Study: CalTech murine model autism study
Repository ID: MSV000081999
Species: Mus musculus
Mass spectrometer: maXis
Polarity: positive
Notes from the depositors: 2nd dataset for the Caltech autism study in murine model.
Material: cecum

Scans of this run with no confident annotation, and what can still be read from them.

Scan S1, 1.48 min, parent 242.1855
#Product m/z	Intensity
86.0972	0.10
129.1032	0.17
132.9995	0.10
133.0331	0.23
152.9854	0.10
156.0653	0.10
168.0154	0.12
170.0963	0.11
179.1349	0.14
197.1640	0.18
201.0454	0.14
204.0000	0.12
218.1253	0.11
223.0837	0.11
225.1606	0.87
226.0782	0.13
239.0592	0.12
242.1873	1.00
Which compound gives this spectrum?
Best ion formula, uncertain: C12H24N3O2+. This scan alone may not settle the call.

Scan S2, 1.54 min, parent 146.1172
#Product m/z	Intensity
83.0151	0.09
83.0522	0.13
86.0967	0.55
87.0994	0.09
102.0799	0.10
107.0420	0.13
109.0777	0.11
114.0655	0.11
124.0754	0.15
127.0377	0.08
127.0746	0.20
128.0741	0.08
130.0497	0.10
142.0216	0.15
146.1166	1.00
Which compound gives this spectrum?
Ion formula C7H16NO2+; adduct and structure open.

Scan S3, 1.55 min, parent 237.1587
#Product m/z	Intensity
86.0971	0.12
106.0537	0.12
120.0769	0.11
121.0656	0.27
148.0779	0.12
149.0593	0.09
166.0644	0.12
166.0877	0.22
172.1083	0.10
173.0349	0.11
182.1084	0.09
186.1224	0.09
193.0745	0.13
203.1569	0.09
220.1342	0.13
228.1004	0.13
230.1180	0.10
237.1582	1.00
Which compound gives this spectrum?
Ion formula C13H21N2O2+; adduct and structure open. This scan alone may not settle the call.

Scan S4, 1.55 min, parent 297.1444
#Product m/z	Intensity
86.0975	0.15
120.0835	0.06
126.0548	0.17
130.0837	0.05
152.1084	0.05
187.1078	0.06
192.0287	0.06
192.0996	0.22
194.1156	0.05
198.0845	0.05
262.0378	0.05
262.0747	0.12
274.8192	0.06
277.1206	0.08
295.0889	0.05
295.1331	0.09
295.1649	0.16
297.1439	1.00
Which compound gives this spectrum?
Best ion formula, uncertain: C14H21N2O5+. This scan alone may not settle the call.

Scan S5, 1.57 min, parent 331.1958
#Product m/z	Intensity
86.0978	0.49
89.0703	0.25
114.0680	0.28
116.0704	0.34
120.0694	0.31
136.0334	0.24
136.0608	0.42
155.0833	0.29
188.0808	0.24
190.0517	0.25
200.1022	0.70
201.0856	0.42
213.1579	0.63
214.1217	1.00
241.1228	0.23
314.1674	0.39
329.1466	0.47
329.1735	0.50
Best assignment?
Best ion formula, uncertain: C14H27N4O5+. This scan alone may not settle the call.

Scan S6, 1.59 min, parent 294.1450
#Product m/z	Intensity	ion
84.0797	0.41	C5H10N+
86.0970	1.00	C5H12N+
116.0699	0.36	C5H10NO2+
120.0812	0.95	C8H10N+
130.0873	0.31	C6H12NO2+
132.0608	0.34
166.0819	0.57	C4H12N3O4+
176.0680	0.36
181.0979	0.34	C9H13N2O2+
192.0982	0.47	C6H14N3O4+
244.0491	0.34
251.0799	0.36
258.0838	0.36
276.1435	0.68
277.1193	0.79	C14H17N2O4+
277.2756	0.31
278.1207	0.33
288.2047	0.56
Identity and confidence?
C14H20N3O4+; most likely C14H19N3O4 as [M+H]+. No structure assigned.

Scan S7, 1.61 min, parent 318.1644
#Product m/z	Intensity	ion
86.0958	1.00	C5H12N+
90.0541	0.27	C3H8NO2+
101.0710	0.32	C4H9N2O+
116.0711	0.36	C5H10NO2+
130.0890	0.33
132.1000	0.41
143.1228	0.28
158.0653	0.26
159.0793	0.74	C11H11O+
187.0733	0.84
201.1262	0.27
211.0847	0.61
216.1010	0.29
299.1674	0.40
300.1472	0.30
311.1569	0.43
316.1282	0.38
316.1680	0.38
Identity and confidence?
Best ion formula, uncertain: C13H24N3O6+. This scan alone may not settle the call.
Candidates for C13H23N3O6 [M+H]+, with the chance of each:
8% Leu-Asp-Ala, CC(C)CC(N)C(=O)NC(CC(=O)O)C(=O)NC(C)C(=O)O
8% Ile-Asp-Ala, CCC(C)C(N)C(=O)NC(CC(=O)O)C(=O)NC(C)C(=O)O
4% Ile-Ala-Asp, CCC(C)C(N)C(=O)NC(C)C(=O)NC(CC(=O)O)C(=O)O
80% something else

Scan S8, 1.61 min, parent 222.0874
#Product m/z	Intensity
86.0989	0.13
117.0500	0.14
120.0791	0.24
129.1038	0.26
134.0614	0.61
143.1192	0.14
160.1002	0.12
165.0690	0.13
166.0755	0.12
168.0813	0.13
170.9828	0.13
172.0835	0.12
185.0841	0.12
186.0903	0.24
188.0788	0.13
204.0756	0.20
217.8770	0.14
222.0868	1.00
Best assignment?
Best ion formula, uncertain: C10H12N3O3+. This spectrum alone may not be enough to confirm it.
